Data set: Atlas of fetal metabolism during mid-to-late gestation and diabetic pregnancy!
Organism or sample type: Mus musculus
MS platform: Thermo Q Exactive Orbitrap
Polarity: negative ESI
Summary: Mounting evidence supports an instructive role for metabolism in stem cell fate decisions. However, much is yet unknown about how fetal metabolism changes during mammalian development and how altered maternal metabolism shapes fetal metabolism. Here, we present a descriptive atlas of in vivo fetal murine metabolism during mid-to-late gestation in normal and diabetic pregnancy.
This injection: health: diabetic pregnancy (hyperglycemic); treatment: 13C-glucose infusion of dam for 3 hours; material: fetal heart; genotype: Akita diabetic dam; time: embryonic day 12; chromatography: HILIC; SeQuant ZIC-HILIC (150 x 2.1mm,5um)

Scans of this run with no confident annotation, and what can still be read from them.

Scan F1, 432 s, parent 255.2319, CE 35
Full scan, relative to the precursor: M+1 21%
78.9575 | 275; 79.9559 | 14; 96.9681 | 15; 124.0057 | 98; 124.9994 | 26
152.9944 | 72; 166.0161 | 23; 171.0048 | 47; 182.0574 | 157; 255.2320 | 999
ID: Composition C16H31O2-; not identified further. This scan alone may not settle the call.

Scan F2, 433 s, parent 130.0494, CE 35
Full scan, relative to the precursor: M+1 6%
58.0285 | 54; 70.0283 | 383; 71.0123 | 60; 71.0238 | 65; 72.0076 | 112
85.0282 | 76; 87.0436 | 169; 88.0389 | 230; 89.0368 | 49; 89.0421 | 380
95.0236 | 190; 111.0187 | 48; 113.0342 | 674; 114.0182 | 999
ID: Precursor loses C2H2O to 88.0389, HNCO to 87.0436, C2H4O2 to 70.0283.

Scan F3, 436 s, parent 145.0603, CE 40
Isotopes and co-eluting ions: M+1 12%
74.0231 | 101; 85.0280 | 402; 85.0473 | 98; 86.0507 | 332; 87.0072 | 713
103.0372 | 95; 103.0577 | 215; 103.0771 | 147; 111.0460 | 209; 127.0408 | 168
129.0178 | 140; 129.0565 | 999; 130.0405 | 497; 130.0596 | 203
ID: Unassigned.

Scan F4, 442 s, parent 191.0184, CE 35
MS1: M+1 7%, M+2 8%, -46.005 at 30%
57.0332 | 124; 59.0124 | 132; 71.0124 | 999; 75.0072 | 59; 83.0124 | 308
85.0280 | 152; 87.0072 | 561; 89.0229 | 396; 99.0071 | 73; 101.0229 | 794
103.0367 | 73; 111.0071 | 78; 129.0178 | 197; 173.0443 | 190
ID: Composition C6H7O7-; not identified further.

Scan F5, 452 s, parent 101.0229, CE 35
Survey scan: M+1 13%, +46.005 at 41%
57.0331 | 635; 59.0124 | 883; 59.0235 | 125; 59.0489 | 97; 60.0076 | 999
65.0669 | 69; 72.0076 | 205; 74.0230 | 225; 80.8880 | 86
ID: Precursor loses C2H2O to 59.0124, CO2 to 57.0331.

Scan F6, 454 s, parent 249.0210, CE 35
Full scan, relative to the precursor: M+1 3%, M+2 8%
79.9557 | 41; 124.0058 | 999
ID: Ion formula probably C4H13N2O6S2-. Much of the strong signal is not assigned to this ion.

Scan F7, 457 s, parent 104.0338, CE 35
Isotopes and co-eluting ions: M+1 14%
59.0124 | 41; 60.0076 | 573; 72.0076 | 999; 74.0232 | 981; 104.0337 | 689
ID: Precursor loses CH2O to 74.0232, CH4O to 72.0076.

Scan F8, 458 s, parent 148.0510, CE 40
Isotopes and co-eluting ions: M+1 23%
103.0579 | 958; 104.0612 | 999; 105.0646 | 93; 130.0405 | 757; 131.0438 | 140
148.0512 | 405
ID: Precursor loses H2O to 130.0405, CO2 to 104.0612. Small ions: 130.0405 C7H4N3-.

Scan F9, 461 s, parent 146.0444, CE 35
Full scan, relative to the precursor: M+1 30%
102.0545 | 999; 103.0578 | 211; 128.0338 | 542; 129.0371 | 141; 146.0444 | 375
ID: Precursor loses H2O to 128.0338, CO2 to 102.0545.

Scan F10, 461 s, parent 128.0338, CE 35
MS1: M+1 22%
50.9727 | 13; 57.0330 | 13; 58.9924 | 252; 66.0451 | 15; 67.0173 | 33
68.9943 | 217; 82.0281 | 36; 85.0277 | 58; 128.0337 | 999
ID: Precursor loses HNCO to 85.0277, CH2O2 to 82.0281.

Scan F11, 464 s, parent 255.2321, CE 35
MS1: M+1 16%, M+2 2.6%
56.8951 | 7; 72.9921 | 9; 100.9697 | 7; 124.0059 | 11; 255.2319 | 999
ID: Composition C16H31O2-; not identified further.

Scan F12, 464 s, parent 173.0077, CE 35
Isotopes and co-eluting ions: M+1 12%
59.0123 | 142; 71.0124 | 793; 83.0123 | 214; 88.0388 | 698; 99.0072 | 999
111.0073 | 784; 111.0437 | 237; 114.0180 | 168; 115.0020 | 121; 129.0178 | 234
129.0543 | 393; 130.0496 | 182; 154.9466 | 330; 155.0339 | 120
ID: C6H5O6-; most likely C6H6O6 as [M-H]-. No structure assigned. Much of the strong signal is not assigned to this ion.

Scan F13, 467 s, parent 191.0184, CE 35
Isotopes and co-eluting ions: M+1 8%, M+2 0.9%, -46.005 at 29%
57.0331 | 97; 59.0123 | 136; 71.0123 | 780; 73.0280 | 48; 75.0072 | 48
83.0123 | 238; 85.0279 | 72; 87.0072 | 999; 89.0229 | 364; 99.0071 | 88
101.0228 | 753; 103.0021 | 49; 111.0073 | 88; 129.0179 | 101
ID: Composition C6H7O7-; not identified further. Much of the strong signal is not assigned to this ion.

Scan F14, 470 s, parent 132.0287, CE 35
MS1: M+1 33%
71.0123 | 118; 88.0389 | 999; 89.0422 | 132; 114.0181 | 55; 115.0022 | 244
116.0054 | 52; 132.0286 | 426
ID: Precursor loses NH3 to 115.0022, CO2 to 88.0389.

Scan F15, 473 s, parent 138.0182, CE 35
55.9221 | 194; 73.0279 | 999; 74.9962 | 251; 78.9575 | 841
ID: Likely inorganic or metal-containing ion. This scan alone may not settle the call. Confidence 0.78.
